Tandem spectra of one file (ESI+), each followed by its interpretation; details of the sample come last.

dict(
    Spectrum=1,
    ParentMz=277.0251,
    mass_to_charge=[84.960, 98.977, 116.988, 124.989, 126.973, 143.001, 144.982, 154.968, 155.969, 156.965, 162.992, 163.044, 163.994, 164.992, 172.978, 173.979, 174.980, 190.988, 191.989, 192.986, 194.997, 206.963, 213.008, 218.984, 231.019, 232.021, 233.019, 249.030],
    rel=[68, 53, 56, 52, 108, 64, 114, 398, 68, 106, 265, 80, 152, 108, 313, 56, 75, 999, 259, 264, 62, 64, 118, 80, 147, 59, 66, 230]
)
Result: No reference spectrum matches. Formula: undetermined. Neutral losses: CO to 249.030, CH2O2 to 231.019, CH2O2 + H2O to 213.008, C5H8O4 to 144.982. Elutes at 50 s.

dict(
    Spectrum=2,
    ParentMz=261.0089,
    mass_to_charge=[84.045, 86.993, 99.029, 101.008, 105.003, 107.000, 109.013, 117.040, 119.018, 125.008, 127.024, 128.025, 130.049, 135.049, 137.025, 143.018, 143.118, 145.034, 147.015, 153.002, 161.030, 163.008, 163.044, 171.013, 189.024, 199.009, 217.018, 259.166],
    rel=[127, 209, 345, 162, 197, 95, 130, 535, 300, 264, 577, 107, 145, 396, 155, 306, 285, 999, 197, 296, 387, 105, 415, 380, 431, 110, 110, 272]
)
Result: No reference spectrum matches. Formula: undetermined. Neutral losses: CO2 to 217.018. Elutes at 56 s.

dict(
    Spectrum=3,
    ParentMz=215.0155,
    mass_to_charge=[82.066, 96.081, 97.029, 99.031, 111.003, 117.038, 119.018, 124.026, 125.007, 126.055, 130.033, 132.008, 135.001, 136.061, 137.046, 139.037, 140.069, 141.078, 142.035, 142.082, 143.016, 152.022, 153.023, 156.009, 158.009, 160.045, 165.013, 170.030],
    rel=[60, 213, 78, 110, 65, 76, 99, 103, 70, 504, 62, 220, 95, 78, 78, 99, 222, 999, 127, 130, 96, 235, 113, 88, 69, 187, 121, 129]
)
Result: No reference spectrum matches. Formula: undetermined. Elutes at 56 s.

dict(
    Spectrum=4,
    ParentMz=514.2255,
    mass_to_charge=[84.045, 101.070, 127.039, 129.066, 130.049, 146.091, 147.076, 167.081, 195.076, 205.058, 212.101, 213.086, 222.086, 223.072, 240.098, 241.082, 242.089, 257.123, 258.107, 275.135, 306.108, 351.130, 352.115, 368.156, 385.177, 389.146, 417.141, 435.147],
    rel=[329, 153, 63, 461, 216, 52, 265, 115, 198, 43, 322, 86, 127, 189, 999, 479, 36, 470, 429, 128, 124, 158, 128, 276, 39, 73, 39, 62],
    annotation=["C4H6NO+", "C4H9N2O+", "C6H7O3+", "C5H9N2O2+", "C5H8NO3+", "", "C5H11N2O3+", "C8H11N2O2+", "C9H11N2O3+", "", "", "", "C10H12N3O3+", "", "", "", "", "", "C10H16N3O5+", "C10H19N4O5+", "C14H16N3O5+", "C15H19N4O6+", "C15H18N3O7+", "C15H22N5O6+", "", "C18H21N4O6+", "", "C19H23N4O8+ (loss of CH9N3O)"]
)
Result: C20H32N7O9+; most likely C20H31N7O9 as [M+H]+. No structure assigned. Elutes at 66 s.
Chance of each structure for C20H31N7O9 [M+H]+: 0.13 NC(=O)CCC(NC(=O)C(CCC(N)=O)NC(=O)C(CCC(N)=O)NC(=O)C1CCC(=O)N1)C(=O)O (in silico); 0.87 other

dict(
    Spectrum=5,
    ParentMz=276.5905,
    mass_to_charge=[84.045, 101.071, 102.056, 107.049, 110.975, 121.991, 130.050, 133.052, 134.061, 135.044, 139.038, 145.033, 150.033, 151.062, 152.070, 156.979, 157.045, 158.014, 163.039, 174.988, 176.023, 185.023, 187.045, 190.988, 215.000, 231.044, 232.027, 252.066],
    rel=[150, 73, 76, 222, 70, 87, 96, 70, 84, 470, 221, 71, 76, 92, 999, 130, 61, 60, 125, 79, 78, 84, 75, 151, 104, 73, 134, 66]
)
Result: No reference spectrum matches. Formula: undetermined. Elutes at 66 s.

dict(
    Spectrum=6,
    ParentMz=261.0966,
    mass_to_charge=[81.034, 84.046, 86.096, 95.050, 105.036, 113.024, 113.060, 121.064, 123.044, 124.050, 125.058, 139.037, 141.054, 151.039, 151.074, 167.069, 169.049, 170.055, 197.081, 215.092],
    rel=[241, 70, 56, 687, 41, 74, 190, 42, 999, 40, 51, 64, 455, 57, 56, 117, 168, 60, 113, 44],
    annotation=["C5H5O+", "", "", "C6H7O+", "", "C5H5O3+", "C6H9O2+", "C8H9O+", "C7H7O2+", "", "", "", "C7H9O3+", "C8H7O3+", "", "C9H11O3+ (loss of C2H6O4)", "C8H9O4+ (loss of C3H8O3)", "", "C10H13O4+ (loss of CH2O2 + H2O)", "C10H15O5+ (loss of CH2O2)"]
)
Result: C11H17O7+; most likely C11H16O7 as [M+H]+. No structure assigned. Elutes at 152 s.

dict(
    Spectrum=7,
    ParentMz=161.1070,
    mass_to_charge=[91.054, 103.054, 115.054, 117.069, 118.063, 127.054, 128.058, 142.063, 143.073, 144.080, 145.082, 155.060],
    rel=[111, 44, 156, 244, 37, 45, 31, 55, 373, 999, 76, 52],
    annotation=["C7H7+ (loss of C3H6N2)", "C8H7+ (loss of C2H6N2)", "C9H7+ (loss of CH6N2)", "C9H9+ (loss of CH4N2)", "", "", "", "", "", "C10H10N+ (loss of NH3)", "", ""]
)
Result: [M+H]+ of C10H12N2, probably Tryptamine, NCCc1c[nH]c2ccccc12. Likely class: Indoles and derivatives. Elutes at 213 s.
Chance of each structure for C10H12N2 [M+H]+: 0.83 Tryptamine, NCCc1c[nH]c2ccccc12; 0.17 other

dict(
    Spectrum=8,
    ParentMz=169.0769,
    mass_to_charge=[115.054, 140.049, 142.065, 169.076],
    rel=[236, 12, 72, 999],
    annotation=["C9H7+ (loss of C2H2N2)", "C10H6N+ (loss of CH3N)", "C10H8N+ (loss of HCN)", "precursor"]
)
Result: Tentatively Norharman, c1ccc2c(c1)[nH]c1cnccc12 (C11H8N2, [M+H]+). Likely class: Indoles and derivatives. Elutes at 236 s.
Chance of each structure for C11H8N2 [M+H]+: 0.54 Norharman, c1ccc2c(c1)[nH]c1cnccc12; 0.04 5-Carboline, c1ccc2c(c1)[nH]c1ccncc12; 0.42 other

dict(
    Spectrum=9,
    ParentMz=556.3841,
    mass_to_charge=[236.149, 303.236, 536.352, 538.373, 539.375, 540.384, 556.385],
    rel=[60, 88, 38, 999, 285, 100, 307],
    annotation=["C10H22NO5+", "", "", "C30H52NO7+ (loss of H2O)", "", "", "precursor"]
)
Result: Ion formula probably C30H54NO8+. Elutes at 308 s.

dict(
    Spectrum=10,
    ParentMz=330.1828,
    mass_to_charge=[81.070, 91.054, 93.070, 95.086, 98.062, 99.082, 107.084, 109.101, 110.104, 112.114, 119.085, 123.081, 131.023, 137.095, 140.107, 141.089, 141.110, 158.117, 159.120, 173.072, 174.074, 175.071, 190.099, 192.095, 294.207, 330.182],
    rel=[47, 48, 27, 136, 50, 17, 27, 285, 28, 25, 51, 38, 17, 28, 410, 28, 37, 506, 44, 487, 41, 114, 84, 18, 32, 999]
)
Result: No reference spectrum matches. Formula: undetermined. Small ions: 123.081 C8H11O+, 109.101 C8H13+, 95.086 C7H11+, 93.070 C7H9+, 91.054 C7H7+, 81.070 C6H9+. Elutes at 316 s.

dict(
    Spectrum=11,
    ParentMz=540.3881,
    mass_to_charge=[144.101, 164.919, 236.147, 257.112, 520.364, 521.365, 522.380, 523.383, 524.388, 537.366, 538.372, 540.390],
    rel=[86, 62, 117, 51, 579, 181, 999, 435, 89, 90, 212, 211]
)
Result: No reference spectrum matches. Formula candidates: C34H54NO2S+ (score 0.18, explains 91%). Neutral losses: H2O to 522.380. Elutes at 348 s.

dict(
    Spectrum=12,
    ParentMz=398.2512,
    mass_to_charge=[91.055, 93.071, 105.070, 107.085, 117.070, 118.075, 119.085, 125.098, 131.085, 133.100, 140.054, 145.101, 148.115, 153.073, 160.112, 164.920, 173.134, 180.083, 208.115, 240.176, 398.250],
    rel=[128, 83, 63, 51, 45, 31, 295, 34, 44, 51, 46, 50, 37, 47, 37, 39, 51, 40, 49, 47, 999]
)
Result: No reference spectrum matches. Formula candidates: C25H36NOS+ (score 0.14, explains 88%). Small ions: 160.112 C11H14N+, 145.101 C11H13+, 131.085 C10H11+, 119.085 C9H11+, 117.070 C9H9+, 105.070 C8H9+, 93.071 C7H9+, 91.055 C7H7+. Elutes at 434 s.

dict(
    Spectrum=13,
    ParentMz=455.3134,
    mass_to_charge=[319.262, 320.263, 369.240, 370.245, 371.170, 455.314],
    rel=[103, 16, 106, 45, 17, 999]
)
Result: [M+Na]+ of C27H44O4; a weak lead is Cc1cc(O)cc2c1OC(C)(CCCC(C)CCCC(C)CCCC(C)C(=O)O)CC2 or something close to it. Likely class: Prenol lipids. Another ion of the same compound would help confirm this. Elutes at 468 s.

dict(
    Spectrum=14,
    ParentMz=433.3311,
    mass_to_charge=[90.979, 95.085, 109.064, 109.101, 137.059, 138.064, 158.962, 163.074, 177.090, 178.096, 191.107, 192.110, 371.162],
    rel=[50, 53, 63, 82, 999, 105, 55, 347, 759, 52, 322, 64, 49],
    annotation=["", "C7H11+", "C7H9O+", "C8H13+", "C8H9O2+", "", "", "C10H11O2+", "C11H13O2+", "", "C12H15O2+", "", ""]
)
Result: [M+H]+ of C27H44O4; a weak lead is Cc1cc(O)cc2c1OC(C)(CCCC(C)CCCC(C)CCCC(C)C(=O)O)CC2 or something close to it. Likely class: Prenol lipids. Elutes at 471 s.
Chance of each structure for C27H44O4 [M+H]+: 0.68 Cc1cc(O)cc2c1OC(C)(CCCC(C)CCCC(C)CCCC(C)C(=O)O)CC2; 0.32 other

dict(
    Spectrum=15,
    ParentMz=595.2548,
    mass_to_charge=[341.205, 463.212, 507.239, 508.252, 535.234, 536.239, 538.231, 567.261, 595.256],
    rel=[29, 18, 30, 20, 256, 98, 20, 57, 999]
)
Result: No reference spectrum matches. Formula: undetermined. Neutral losses: CO to 567.261, C2H4O2 to 535.234. Elutes at 478 s.

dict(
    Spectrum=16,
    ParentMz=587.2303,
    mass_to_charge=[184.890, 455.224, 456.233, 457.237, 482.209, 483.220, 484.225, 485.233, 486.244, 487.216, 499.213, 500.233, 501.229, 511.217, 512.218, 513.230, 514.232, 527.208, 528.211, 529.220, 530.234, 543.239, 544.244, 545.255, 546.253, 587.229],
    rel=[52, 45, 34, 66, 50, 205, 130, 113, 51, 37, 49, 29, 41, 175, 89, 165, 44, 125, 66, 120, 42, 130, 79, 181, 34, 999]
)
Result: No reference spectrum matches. Formula: undetermined. Neutral losses: CO2 to 543.239, C2H4O2 to 527.208, C2H2O3 to 513.230, C3H2O3 to 501.229. Elutes at 528 s.

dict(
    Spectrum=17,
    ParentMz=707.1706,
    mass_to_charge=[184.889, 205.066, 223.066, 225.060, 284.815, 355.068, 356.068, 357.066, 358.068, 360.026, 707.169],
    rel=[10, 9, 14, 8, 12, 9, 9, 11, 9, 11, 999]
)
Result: Reads as siloxane background ion. This scan alone may not settle the call. Elutes at 581 s.

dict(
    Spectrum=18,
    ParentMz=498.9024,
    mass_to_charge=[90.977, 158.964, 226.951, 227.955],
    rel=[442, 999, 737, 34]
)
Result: Likely salt cluster ion: C7H3O10F6Na6+. Elutes at 754 s.

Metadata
The study covers: Ulva, Gracilaria, Asparagopsis, Halymenia
Mass spectrometer: maXis
Preparation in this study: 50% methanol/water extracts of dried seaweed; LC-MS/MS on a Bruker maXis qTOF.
Sample: material: seaweed thallus; extract: 50% methanol/water
Study: Macroalgae samples from Kona, HI
Tags: seaweed, macroalgae
Accession: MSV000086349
